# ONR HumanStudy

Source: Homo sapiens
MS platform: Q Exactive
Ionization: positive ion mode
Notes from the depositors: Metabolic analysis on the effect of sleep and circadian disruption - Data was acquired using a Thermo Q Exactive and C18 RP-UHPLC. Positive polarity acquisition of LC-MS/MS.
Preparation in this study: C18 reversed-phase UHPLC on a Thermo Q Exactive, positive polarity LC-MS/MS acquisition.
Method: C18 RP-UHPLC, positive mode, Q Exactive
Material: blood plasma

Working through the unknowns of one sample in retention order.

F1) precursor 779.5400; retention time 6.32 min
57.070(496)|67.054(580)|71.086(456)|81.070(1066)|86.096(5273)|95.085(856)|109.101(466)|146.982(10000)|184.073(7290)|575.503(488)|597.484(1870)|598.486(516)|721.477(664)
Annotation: Likely the lipid PC 34:3 (C42H78NO8P, [M+Na]+). What was isolated is the M+1 isotope of that ion.

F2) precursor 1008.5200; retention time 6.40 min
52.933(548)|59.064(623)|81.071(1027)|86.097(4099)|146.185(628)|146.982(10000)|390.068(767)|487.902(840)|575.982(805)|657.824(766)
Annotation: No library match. No confident formula. Fragments with one fitting formula: 86.097 C5H12N+, 81.071 C6H9+.

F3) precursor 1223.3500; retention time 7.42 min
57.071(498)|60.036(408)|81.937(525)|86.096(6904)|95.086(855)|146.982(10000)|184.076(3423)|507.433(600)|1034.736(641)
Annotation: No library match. No confident formula. Fragments with one fitting formula: 95.086 C7H11+, 86.096 C5H12N+.

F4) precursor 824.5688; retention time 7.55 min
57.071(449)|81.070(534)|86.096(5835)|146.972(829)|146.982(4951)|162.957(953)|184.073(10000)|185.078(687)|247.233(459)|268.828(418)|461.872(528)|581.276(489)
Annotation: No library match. No confident formula. Fragments with one fitting formula: 86.096 C5H12N+, 81.070 C6H9+.

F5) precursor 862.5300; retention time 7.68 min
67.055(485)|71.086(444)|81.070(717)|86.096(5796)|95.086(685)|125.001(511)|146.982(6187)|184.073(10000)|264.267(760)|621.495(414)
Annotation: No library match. No confident formula. Fragments with one fitting formula: 95.086 C7H11+, 86.096 C5H12N+, 81.070 C6H9+.
